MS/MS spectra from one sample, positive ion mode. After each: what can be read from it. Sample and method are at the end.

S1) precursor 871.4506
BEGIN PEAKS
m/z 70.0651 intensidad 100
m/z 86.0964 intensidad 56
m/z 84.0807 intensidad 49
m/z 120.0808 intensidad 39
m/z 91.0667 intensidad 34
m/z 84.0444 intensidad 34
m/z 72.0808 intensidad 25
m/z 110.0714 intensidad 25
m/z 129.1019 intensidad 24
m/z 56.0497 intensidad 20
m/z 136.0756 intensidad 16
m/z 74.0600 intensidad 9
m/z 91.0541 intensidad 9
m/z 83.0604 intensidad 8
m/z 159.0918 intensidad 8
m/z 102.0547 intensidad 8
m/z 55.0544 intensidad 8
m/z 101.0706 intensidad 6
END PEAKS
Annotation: By mass alone: 159.0918 C10H11N2+, 110.0714 C5H8N3+, 102.0547 C4H8NO2+, 101.0706 C4H9N2O+, 91.0541 C7H7+, 86.0964 C5H12N+, 84.0807 C5H10N+, 84.0444 C4H6NO+, 83.0604 C4H7N2+, 74.0600 C3H8NO+, 72.0808 C4H10N+, 70.0651 C4H8N+, 56.0497 C3H6N+, 55.0544 C4H7+. Commonly read as 110.0714 (histidine immonium), 86.0964 (leucine or isoleucine immonium), 84.0807 (lysine or pipecolate immonium), though other structures fit. Elutes at 5.6 min.

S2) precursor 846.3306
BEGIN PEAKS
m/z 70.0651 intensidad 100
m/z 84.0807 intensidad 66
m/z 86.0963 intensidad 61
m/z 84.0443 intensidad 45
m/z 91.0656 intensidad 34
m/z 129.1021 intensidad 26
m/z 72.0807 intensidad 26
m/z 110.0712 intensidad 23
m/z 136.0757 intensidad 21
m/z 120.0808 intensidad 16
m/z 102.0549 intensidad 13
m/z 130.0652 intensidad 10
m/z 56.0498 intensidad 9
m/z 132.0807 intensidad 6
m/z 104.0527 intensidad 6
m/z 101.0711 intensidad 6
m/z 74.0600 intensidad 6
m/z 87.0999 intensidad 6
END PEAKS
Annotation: By mass alone: 132.0807 C9H10N+, 130.0652 C9H8N+, 110.0712 C5H8N3+, 102.0549 C4H8NO2+, 101.0711 C4H9N2O+, 86.0963 C5H12N+, 84.0807 C5H10N+, 84.0443 C4H6NO+, 74.0600 C3H8NO+, 72.0807 C4H10N+, 70.0651 C4H8N+, 56.0498 C3H6N+. Commonly read as 110.0712 (histidine immonium), 86.0963 (leucine or isoleucine immonium), 84.0807 (lysine or pipecolate immonium), though other structures fit. Elutes at 5.6 min.

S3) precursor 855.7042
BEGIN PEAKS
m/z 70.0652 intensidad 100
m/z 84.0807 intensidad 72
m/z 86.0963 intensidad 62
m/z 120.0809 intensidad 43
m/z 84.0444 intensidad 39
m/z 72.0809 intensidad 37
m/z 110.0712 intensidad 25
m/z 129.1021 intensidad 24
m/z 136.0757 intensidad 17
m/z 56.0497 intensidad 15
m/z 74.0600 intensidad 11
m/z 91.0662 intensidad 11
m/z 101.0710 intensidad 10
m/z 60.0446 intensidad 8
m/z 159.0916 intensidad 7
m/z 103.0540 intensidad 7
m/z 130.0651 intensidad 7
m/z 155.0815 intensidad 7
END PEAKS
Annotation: By mass alone: 159.0916 C10H11N2+, 155.0815 C7H11N2O2+, 130.0651 C9H8N+, 110.0712 C5H8N3+, 103.0540 C8H7+, 101.0710 C4H9N2O+, 86.0963 C5H12N+, 84.0807 C5H10N+, 84.0444 C4H6NO+, 74.0600 C3H8NO+, 72.0809 C4H10N+, 70.0652 C4H8N+, 60.0446 C2H6NO+, 56.0497 C3H6N+. Commonly read as 110.0712 (histidine immonium), 86.0963 (leucine or isoleucine immonium), 84.0807 (lysine or pipecolate immonium), though other structures fit. Elutes at 5.6 min.

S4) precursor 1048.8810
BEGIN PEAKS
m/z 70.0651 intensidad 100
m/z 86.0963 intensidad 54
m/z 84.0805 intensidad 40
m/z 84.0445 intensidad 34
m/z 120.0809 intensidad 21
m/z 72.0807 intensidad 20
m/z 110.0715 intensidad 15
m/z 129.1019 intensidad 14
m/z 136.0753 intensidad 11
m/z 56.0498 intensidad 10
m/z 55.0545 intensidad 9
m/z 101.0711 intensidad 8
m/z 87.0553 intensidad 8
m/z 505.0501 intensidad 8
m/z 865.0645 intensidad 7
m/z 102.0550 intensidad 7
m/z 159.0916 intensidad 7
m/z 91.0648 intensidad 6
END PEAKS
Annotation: By mass alone: 159.0916 C10H11N2+, 110.0715 C5H8N3+, 102.0550 C4H8NO2+, 101.0711 C4H9N2O+, 87.0553 C3H7N2O+, 86.0963 C5H12N+, 84.0805 C5H10N+, 84.0445 C4H6NO+, 72.0807 C4H10N+, 70.0651 C4H8N+, 56.0498 C3H6N+, 55.0545 C4H7+. Commonly read as 86.0963 (leucine or isoleucine immonium), 84.0805 (lysine or pipecolate immonium), 84.0445 (glutamate or glutamine fragment), though other structures fit. Elutes at 5.6 min.

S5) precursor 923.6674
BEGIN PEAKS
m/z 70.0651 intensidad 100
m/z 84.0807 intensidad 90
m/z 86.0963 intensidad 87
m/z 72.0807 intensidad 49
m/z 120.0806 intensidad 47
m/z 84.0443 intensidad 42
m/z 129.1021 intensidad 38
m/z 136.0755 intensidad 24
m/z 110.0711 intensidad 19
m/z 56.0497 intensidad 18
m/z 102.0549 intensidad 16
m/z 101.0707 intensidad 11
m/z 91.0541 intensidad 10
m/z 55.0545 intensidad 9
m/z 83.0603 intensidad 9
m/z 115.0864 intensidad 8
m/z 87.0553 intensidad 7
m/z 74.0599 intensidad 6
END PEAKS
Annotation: By mass alone: 115.0864 C5H11N2O+, 110.0711 C5H8N3+, 102.0549 C4H8NO2+, 101.0707 C4H9N2O+, 91.0541 C7H7+, 87.0553 C3H7N2O+, 86.0963 C5H12N+, 84.0807 C5H10N+, 84.0443 C4H6NO+, 83.0603 C4H7N2+, 74.0599 C3H8NO+, 72.0807 C4H10N+, 70.0651 C4H8N+, 56.0497 C3H6N+, 55.0545 C4H7+. Commonly read as 110.0711 (histidine immonium), 86.0963 (leucine or isoleucine immonium), 84.0807 (lysine or pipecolate immonium), though other structures fit. Elutes at 5.6 min.

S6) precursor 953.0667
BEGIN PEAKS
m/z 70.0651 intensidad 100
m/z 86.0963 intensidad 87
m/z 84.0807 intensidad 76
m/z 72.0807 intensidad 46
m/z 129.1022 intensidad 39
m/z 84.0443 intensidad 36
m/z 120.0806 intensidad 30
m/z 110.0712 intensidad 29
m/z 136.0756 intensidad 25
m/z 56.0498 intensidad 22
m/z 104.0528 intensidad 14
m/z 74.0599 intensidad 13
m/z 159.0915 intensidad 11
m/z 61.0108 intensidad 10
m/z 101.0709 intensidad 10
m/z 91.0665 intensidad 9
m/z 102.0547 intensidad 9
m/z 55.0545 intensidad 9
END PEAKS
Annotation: By mass alone: 159.0915 C10H11N2+, 110.0712 C5H8N3+, 102.0547 C4H8NO2+, 101.0709 C4H9N2O+, 86.0963 C5H12N+, 84.0807 C5H10N+, 84.0443 C4H6NO+, 74.0599 C3H8NO+, 72.0807 C4H10N+, 70.0651 C4H8N+, 56.0498 C3H6N+, 55.0545 C4H7+. Commonly read as 110.0712 (histidine immonium), 86.0963 (leucine or isoleucine immonium), 84.0807 (lysine or pipecolate immonium), though other structures fit. Elutes at 5.6 min.

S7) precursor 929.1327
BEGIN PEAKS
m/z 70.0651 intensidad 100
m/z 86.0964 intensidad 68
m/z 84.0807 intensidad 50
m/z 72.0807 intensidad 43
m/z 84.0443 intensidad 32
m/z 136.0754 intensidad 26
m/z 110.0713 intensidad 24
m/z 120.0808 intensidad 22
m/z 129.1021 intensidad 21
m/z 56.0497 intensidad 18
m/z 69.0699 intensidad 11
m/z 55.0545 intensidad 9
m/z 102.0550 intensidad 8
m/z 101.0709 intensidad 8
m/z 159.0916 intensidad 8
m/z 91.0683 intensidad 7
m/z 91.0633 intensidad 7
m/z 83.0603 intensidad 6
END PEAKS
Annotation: By mass alone: 159.0916 C10H11N2+, 110.0713 C5H8N3+, 102.0550 C4H8NO2+, 101.0709 C4H9N2O+, 86.0964 C5H12N+, 84.0807 C5H10N+, 84.0443 C4H6NO+, 83.0603 C4H7N2+, 72.0807 C4H10N+, 70.0651 C4H8N+, 69.0699 C5H9+, 56.0497 C3H6N+, 55.0545 C4H7+. Commonly read as 110.0713 (histidine immonium), 86.0964 (leucine or isoleucine immonium), 84.0807 (lysine or pipecolate immonium), though other structures fit. Elutes at 5.6 min.

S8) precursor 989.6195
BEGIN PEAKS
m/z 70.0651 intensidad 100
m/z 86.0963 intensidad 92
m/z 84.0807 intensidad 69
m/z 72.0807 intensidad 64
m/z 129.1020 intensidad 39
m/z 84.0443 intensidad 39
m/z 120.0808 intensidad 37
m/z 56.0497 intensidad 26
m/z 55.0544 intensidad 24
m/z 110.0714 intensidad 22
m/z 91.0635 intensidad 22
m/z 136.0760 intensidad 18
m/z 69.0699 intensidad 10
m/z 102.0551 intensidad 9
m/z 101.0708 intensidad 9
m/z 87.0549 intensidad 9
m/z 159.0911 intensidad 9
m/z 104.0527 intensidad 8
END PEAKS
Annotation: By mass alone: 159.0911 C10H11N2+, 110.0714 C5H8N3+, 102.0551 C4H8NO2+, 101.0708 C4H9N2O+, 87.0549 C3H7N2O+, 86.0963 C5H12N+, 84.0807 C5H10N+, 84.0443 C4H6NO+, 72.0807 C4H10N+, 70.0651 C4H8N+, 69.0699 C5H9+, 56.0497 C3H6N+, 55.0544 C4H7+. Commonly read as 110.0714 (histidine immonium), 86.0963 (leucine or isoleucine immonium), 84.0807 (lysine or pipecolate immonium), though other structures fit. Elutes at 5.6 min.

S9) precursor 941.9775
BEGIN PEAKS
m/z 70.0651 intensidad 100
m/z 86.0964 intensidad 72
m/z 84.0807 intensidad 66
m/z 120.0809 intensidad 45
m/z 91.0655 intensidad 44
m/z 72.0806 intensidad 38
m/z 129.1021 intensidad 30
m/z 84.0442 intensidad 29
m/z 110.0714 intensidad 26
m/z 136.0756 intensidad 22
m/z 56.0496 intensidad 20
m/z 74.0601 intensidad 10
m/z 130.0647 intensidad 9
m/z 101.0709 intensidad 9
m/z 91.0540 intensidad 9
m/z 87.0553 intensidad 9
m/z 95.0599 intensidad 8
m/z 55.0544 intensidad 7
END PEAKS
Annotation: By mass alone: 130.0647 C9H8N+, 110.0714 C5H8N3+, 101.0709 C4H9N2O+, 95.0599 C5H7N2+, 91.0540 C7H7+, 87.0553 C3H7N2O+, 86.0964 C5H12N+, 84.0807 C5H10N+, 84.0442 C4H6NO+, 74.0601 C3H8NO+, 72.0806 C4H10N+, 70.0651 C4H8N+, 56.0496 C3H6N+, 55.0544 C4H7+. Commonly read as 110.0714 (histidine immonium), 86.0964 (leucine or isoleucine immonium), 84.0807 (lysine or pipecolate immonium), though other structures fit. Elutes at 5.7 min.

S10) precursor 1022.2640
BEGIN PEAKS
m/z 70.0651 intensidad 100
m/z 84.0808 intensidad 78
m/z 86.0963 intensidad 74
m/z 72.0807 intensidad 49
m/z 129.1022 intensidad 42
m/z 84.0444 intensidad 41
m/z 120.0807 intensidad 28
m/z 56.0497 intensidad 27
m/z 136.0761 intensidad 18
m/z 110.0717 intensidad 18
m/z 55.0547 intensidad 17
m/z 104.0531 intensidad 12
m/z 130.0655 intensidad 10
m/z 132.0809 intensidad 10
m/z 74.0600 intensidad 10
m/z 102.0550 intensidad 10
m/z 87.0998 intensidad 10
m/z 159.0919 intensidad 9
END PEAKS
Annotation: By mass alone: 159.0919 C10H11N2+, 132.0809 C9H10N+, 130.0655 C9H8N+, 102.0550 C4H8NO2+, 86.0963 C5H12N+, 84.0808 C5H10N+, 84.0444 C4H6NO+, 74.0600 C3H8NO+, 72.0807 C4H10N+, 70.0651 C4H8N+, 56.0497 C3H6N+, 55.0547 C4H7+. Commonly read as 86.0963 (leucine or isoleucine immonium), 84.0808 (lysine or pipecolate immonium), 84.0444 (glutamate or glutamine fragment), though other structures fit. Elutes at 5.7 min.

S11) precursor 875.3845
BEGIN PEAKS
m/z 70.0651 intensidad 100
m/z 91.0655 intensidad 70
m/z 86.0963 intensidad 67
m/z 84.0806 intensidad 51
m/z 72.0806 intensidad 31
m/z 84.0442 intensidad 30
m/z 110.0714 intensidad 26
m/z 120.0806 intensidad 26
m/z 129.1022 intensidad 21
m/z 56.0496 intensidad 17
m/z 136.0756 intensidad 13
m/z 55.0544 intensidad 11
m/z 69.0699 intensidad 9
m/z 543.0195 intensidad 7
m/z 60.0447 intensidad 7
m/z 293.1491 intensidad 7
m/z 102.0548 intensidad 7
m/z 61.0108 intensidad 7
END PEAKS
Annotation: By mass alone: 110.0714 C5H8N3+, 102.0548 C4H8NO2+, 86.0963 C5H12N+, 84.0806 C5H10N+, 84.0442 C4H6NO+, 72.0806 C4H10N+, 70.0651 C4H8N+, 69.0699 C5H9+, 60.0447 C2H6NO+, 56.0496 C3H6N+, 55.0544 C4H7+. Commonly read as 110.0714 (histidine immonium), 86.0963 (leucine or isoleucine immonium), 84.0806 (lysine or pipecolate immonium), though other structures fit. Elutes at 5.7 min.

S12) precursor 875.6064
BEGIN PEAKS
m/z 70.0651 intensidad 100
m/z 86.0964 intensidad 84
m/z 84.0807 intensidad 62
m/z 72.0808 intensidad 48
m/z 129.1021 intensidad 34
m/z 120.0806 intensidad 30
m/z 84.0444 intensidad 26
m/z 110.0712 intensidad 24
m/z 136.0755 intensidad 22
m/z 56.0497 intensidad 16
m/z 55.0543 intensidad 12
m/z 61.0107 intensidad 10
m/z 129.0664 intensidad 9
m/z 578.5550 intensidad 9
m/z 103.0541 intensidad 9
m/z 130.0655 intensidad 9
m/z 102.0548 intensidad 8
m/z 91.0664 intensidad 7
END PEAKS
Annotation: By mass alone: 130.0655 C9H8N+, 110.0712 C5H8N3+, 103.0541 C8H7+, 102.0548 C4H8NO2+, 86.0964 C5H12N+, 84.0807 C5H10N+, 84.0444 C4H6NO+, 72.0808 C4H10N+, 70.0651 C4H8N+, 56.0497 C3H6N+, 55.0543 C4H7+. Commonly read as 110.0712 (histidine immonium), 86.0964 (leucine or isoleucine immonium), 84.0807 (lysine or pipecolate immonium), though other structures fit. Elutes at 5.7 min.

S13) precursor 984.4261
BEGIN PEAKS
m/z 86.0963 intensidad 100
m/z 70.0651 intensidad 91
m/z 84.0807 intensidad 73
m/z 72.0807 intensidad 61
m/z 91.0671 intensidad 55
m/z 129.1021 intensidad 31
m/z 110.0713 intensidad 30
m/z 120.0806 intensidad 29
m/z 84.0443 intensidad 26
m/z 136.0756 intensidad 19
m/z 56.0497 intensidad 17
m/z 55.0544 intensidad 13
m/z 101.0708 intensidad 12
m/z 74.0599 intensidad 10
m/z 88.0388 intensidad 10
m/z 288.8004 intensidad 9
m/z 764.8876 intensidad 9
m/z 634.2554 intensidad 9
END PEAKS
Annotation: By mass alone: 110.0713 C5H8N3+, 101.0708 C4H9N2O+, 88.0388 C3H6NO2+, 86.0963 C5H12N+, 84.0807 C5H10N+, 84.0443 C4H6NO+, 74.0599 C3H8NO+, 72.0807 C4H10N+, 70.0651 C4H8N+, 56.0497 C3H6N+, 55.0544 C4H7+. Commonly read as 110.0713 (histidine immonium), 86.0963 (leucine or isoleucine immonium), 84.0807 (lysine or pipecolate immonium), though other structures fit. Elutes at 5.7 min.

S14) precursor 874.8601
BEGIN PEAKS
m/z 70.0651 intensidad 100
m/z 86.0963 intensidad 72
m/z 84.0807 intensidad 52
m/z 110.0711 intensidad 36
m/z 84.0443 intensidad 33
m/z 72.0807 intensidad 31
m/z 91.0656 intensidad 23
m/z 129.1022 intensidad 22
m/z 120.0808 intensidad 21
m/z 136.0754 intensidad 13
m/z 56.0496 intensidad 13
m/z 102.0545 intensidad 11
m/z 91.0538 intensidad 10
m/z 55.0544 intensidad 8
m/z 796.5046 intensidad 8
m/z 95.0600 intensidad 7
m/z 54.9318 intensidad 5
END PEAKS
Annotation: By mass alone: 110.0711 C5H8N3+, 102.0545 C4H8NO2+, 95.0600 C5H7N2+, 91.0538 C7H7+, 86.0963 C5H12N+, 84.0807 C5H10N+, 84.0443 C4H6NO+, 72.0807 C4H10N+, 70.0651 C4H8N+, 56.0496 C3H6N+, 55.0544 C4H7+. Commonly read as 110.0711 (histidine immonium), 86.0963 (leucine or isoleucine immonium), 84.0807 (lysine or pipecolate immonium), though other structures fit. Elutes at 5.8 min.

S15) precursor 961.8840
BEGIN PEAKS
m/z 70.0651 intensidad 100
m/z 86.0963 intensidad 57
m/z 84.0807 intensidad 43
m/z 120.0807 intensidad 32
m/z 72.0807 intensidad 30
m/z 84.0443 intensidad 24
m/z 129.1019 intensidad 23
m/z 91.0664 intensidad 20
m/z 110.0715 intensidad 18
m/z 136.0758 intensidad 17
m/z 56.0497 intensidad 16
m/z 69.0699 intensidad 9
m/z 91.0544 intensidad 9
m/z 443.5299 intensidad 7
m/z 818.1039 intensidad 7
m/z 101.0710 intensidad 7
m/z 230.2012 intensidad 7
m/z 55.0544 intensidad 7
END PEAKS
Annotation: By mass alone: 110.0715 C5H8N3+, 101.0710 C4H9N2O+, 91.0544 C7H7+, 86.0963 C5H12N+, 84.0807 C5H10N+, 84.0443 C4H6NO+, 72.0807 C4H10N+, 70.0651 C4H8N+, 69.0699 C5H9+, 56.0497 C3H6N+, 55.0544 C4H7+. Commonly read as 110.0715 (histidine immonium), 86.0963 (leucine or isoleucine immonium), 84.0807 (lysine or pipecolate immonium), though other structures fit. Elutes at 6.0 min.

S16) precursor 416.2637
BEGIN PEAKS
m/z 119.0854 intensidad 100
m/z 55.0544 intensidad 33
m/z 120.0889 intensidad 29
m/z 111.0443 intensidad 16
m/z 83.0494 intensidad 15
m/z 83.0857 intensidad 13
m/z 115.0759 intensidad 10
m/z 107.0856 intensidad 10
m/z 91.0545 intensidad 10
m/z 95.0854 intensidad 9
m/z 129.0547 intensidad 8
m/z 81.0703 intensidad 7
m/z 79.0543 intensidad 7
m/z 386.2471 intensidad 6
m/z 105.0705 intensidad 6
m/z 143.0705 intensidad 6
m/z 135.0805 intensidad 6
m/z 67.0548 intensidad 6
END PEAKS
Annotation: Tentative composition C21H38NO7+. Elutes at 6.6 min.
Peak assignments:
- m/z 143.0705 C7H11O3+
- m/z 135.0805 C9H11O+
- m/z 129.0547 C6H9O3+
- m/z 119.0854 C9H11+
- m/z 115.0759 C6H11O2+
- m/z 111.0443 C6H7O2+
- m/z 107.0856 C8H11+
- m/z 105.0705 C8H9+
- m/z 95.0854 C7H11+
- m/z 91.0545 C7H7+
- m/z 83.0857 C6H11+
- m/z 83.0494 C5H7O+
- m/z 81.0703 C6H9+
- m/z 79.0543 C6H7+
- m/z 67.0548 C5H7+
- m/z 55.0544 C4H7+

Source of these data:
Organism: Mus musculus
MS platform: Q Exactive
Study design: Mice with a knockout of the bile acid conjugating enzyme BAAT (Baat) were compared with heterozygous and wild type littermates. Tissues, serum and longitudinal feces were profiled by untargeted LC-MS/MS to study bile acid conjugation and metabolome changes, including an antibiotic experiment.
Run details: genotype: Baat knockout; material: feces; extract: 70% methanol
Project: BAAT knockout mouse metabolome
Repository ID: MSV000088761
